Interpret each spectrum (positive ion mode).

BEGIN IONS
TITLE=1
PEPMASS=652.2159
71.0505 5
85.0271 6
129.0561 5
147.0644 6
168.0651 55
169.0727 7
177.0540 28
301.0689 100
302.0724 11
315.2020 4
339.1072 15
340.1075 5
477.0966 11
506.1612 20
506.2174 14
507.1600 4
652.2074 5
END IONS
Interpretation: Mass differences fit C6H10O4 to 506.1612. Ion formula probably C30H38NO15+. Estimated probability 0.60. RT 5.3 min.

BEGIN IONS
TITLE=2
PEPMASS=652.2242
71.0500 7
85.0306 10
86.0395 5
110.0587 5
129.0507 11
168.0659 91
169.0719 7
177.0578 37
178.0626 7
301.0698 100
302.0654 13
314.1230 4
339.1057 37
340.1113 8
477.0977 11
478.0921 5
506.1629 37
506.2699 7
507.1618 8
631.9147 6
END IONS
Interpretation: Mass differences fit C6H10O4 to 506.1629. Peaks explained: 506.1629 C24H28NO11+, 339.1057 C16H19O8+, 301.0698 C16H13O6+, 168.0659 C8H10NO3+. Ion formula probably C30H38NO15+. Estimated probability 0.60. RT 5.3 min.

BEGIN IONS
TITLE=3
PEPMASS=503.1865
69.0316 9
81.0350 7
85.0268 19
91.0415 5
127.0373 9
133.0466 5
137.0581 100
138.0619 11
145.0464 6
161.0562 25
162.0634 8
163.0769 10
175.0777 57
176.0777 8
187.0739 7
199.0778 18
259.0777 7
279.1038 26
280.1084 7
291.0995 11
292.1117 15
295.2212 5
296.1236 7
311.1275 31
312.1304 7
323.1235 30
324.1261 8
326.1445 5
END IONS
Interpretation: Mass differences fit C6H12O6 to 323.1235. [M+H-H2O]+ of C26H32O11; probably Dehydrodiconiferyl alcohol 4-O-beta-D-glucopyranoside, COc1cc(C2Oc3c(OC)cc(C=CCO)cc3C2CO)ccc1OC1OC(CO)C(O)C(O)C1O or a near isomer. This scan alone may not settle the call. Estimated probability 0.75. RT 6.5 min.
Candidates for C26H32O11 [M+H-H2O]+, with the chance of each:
- Dehydrodiconiferyl alcohol 4-O-beta-D-glucopyranoside, COc1cc(C2Oc3c(OC)cc(C=CCO)cc3C2CO)ccc1OC1OC(CO)C(O)C(O)C1O: 0.24
- something else: 0.76

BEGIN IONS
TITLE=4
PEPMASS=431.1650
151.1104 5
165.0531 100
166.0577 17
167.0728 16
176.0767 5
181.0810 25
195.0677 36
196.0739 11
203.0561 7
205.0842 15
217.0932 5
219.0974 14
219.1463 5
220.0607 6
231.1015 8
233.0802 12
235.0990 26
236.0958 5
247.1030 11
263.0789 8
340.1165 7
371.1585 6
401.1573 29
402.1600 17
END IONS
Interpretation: Mass differences fit CH2O to 401.1573. Ion formula probably C23H27O8+. This scan alone may not settle the call. Estimated probability 0.89. RT 8.2 min.

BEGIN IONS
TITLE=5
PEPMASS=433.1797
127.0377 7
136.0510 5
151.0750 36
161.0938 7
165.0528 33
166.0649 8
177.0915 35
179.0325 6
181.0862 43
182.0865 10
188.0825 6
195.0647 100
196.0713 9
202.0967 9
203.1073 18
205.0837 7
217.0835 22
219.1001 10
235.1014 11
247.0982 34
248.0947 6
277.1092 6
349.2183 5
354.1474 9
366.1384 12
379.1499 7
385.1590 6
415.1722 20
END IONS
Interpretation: Mass differences fit H2O to 415.1722. Ion formula probably C23H29O8+. This ion alone may not settle the call. Estimated probability 0.56. RT 10.2 min.

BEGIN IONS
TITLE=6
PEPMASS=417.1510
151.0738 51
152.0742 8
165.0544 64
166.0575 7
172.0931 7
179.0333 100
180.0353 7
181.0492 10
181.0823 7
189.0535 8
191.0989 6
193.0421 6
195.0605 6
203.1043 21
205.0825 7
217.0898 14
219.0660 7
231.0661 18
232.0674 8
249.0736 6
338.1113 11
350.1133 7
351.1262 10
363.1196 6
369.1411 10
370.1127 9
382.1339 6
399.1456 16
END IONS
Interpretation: Ion formula probably C22H25O8+. Estimated probability 0.55. RT 10.4 min.

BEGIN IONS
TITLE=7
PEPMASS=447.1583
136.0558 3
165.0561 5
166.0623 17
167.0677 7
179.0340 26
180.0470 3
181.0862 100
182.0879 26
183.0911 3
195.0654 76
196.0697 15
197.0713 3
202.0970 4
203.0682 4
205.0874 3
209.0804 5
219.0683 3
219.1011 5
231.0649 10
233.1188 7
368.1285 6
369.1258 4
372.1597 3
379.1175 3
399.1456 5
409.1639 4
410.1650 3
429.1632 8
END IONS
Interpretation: Fragment formulas: 233.1188 C14H17O3+, 231.0649 C13H11O4+, 195.0654 C10H11O4+, 181.0862 C10H13O3+, 179.0340 C9H7O4+, 165.0561 C9H9O3+. Ion formula probably C23H27O9+. Estimated probability 0.66. RT 10.7 min.

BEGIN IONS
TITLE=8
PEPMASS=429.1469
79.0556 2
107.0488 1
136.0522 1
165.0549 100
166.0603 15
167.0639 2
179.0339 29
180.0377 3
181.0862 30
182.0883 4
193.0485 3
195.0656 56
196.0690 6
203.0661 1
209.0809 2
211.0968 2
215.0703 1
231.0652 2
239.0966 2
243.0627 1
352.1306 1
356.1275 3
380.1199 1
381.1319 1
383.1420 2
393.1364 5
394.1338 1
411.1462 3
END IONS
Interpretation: Main product ions: 195.0656 C10H11O4+, 165.0549 C9H9O3+. Ion formula probably C23H25O8+. Estimated probability 0.74. RT 11.4 min.

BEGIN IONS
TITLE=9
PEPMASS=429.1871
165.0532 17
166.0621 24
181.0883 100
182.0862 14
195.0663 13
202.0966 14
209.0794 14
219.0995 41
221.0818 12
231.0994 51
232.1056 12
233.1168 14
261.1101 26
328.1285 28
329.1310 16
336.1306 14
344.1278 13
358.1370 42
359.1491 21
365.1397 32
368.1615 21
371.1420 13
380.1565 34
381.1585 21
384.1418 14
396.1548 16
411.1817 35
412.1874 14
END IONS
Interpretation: The ion is C24H29O7+. This scan alone may not settle the call. Estimated probability 0.98. RT 12.1 min.

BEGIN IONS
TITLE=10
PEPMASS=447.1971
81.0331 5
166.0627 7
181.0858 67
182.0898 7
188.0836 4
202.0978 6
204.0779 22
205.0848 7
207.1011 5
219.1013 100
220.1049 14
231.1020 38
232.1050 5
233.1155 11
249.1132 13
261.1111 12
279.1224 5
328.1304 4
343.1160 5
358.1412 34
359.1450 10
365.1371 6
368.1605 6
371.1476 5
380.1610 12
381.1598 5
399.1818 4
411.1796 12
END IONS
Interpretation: Mass differences fit 2 H2O to 411.1796. [M+H]+ of C24H30O8: epiyangambin, COc1cc(C2OCC3C(c4cc(OC)c(OC)c(OC)c4)OCC23)cc(OC)c1OC. This scan alone may not settle the call. Estimated probability 0.91. RT 12.1 min.
Candidates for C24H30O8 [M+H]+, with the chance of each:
- epiyangambin, COc1cc(C2OCC3C(c4cc(OC)c(OC)c(OC)c4)OCC23)cc(OC)c1OC: 0.91
- something else: 0.09

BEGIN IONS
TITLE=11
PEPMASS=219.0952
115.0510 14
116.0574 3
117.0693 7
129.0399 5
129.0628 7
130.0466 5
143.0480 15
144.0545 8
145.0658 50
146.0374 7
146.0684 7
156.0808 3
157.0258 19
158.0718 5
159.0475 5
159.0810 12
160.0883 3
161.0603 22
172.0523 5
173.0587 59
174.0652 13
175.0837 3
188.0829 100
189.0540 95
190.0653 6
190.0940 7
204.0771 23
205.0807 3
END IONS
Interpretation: Likely calcium adduct ion: CaC11H17NO+. Estimated probability 0.61. RT 12.2 min.

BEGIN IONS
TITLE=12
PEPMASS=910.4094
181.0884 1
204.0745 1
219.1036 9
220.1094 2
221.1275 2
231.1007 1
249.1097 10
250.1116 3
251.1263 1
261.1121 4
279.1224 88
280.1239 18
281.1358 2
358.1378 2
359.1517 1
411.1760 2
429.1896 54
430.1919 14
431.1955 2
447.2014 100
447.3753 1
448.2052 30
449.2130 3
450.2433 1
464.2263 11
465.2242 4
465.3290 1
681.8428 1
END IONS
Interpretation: Likely epiyangambin, COc1cc(C2OCC3C(c4cc(OC)c(OC)c(OC)c4)OCC23)cc(OC)c1OC (C24H30O8, [2M+NH4]+). This ion alone may not settle the call. Estimated probability 0.78. RT 12.4 min.

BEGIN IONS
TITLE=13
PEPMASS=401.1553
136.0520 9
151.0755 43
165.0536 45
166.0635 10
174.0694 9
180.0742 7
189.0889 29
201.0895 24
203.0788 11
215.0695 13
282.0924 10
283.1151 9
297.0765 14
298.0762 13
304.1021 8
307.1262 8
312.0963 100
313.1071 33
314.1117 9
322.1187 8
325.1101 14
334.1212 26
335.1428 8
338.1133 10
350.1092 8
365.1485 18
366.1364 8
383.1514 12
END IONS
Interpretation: Main product ions: 165.0536 C9H9O3+, 151.0755 C9H11O2+. [M+H]+ of C22H24O7; probably COc1ccc(C2OCC3C(c4cc(OC)c5c(c4)OCO5)OCC23)cc1OC or a near isomer. Estimated probability 0.78. RT 12.6 min.
Candidates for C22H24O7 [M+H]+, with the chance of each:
- COc1ccc(C2OCC3C(c4cc(OC)c5c(c4)OCO5)OCC23)cc1OC: 0.17
- something else: 0.83

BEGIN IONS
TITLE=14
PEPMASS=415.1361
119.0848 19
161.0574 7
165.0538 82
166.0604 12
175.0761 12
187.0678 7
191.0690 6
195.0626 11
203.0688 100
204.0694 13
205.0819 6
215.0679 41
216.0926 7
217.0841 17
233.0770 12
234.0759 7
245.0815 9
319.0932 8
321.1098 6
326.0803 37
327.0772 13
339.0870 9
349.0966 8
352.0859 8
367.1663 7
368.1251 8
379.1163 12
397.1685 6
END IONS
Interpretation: Mass differences fit 2 H2O to 379.1163. Assigned ions: 215.0679 C13H11O3+, 203.0688 C12H11O3+, 165.0538 C9H9O3+, 119.0848 C9H11+. [M+H]+ of C22H22O8; best candidate, uncertain: Epiexcelsin, COc1cc(C2OCC3C(c4cc(OC)c5c(c4)OCO5)OCC23)cc2c1OCO2. Estimated probability 0.50. RT 13.6 min.
Candidates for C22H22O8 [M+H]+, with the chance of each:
- Epiexcelsin, COc1cc(C2OCC3C(c4cc(OC)c5c(c4)OCO5)OCC23)cc2c1OCO2: 0.50
- something else: 0.50

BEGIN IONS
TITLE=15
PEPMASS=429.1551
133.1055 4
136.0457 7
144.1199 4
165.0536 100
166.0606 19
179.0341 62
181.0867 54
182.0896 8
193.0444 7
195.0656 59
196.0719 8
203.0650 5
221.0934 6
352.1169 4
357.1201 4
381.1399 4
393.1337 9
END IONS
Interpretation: Assigned ions: 393.1337 C23H21O6+, 221.0934 C16H13O+, 195.0656 C10H11O4+, 181.0867 C10H13O3+, 179.0341 C9H7O4+, 165.0536 C9H9O3+. Ion formula probably C23H25O8+. Estimated probability 0.74. RT 17.0 min.

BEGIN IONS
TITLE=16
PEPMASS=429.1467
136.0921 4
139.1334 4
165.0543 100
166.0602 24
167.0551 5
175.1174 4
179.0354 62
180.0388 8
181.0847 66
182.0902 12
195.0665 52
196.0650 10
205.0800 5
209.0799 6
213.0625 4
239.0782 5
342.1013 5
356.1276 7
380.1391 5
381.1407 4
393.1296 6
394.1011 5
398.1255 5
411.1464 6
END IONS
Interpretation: Fragment formulas: 195.0665 C10H11O4+, 181.0847 C10H13O3+, 179.0354 C9H7O4+, 165.0543 C9H9O3+. Ion formula probably C23H25O8+. Estimated probability 0.74. RT 17.0 min.

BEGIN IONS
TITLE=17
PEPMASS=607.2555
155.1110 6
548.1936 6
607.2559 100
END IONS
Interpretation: Ion formula probably C33H36N4NaO6+. This scan alone may not settle the call. Estimated probability 0.71. RT 20.4 min.
Candidates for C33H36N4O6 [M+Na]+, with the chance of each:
- Lumirubin, C=CC1=C(C)C(=Cc2[nH]c(CC3=C(CCC(=O)O)C4(C)CC=C5C(=CC4=N3)NC(=O)C5C)c(CCC(=O)O)c2C)NC1=O: 0.22
- something else: 0.78

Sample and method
Sample origin: Leucophyllum frutescens
MS platform: micrOTOF-Q II
This injection: phylogenetic clade: o; setting: non-Australian; material: leaf extract
Data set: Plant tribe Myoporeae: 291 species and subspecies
